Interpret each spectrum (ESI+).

{"spectrum_id": "F1", "precursor_mz": 236.0740, "precursor_charge": "1+", "mz_array": [81.034, 141.001, 150.164, 151.932, 172.812, 217.205, 217.225, 219.047], "intensity_array": [21, 15, 11, 12, 12, 13, 33, 100], "annotation": ["C5H5O+", "C6H5O2S+ (C6H9N lost)", "", "", "", "", "", "C12H11O2S+ (NH3 lost)"]}
Annotation: Ion formula probably C12H14NO2S+. Elutes at 107 s. Energy setting: 30.

{"spectrum_id": "F2", "precursor_mz": 83.0605, "mz_array": [55.055, 56.050, 59.957, 83.060], "intensity_array": [1, 5, 1, 100], "annotation": ["", "C3H6N+ (HCN lost)", "", "C4H7N2+ precursor"]}
Annotation: C4H7N2+; most likely C4H6N2 as [M+H]+. No structure assigned. This scan alone may not settle the call. Elutes at 108 s. Energy setting: 30.
Structure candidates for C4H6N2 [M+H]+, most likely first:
Fomepizole, Cc1cn[nH]c1, p=0.31
4-methylimidazole, Cc1cnc[nH]1, p=0.05
N-methylpyrazole, Cn1cccn1, p=0.03
5-methyl-1H-pyrazole, Cc1ccn[nH]1, p=0.03
1-Methylimidazole, Cn1ccnc1, p=0.03
none of these, p=0.55

{"spectrum_id": "F3", "precursor_mz": 104.0707, "mz_array": [58.065, 60.081, 62.060, 62.929, 86.060, 87.044, 104.071], "intensity_array": [5, 4, 95, 100, 33, 5, 12], "annotation": ["C3H8N+ (CH2O2 lost)", "C3H10N+ (CO2 lost)", "C2H8NO+ (C2H2O lost)", "", "C4H8NO+ (H2O lost)", "C4H7O2+ (NH3 lost)", "C4H10NO2+ precursor"]}
Annotation: Composition C4H10NO2+; not identified further. Elutes at 108 s. Energy setting: 30.

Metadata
Species: Arabidopsis thaliana
Mass spectrometer: Thermo Q Exactive HF hybrid Orbitrap
Material: plant tissue
Method: HILIC amide, positive mode
Project: Arabidopsis Nit1 knockout metabolomics
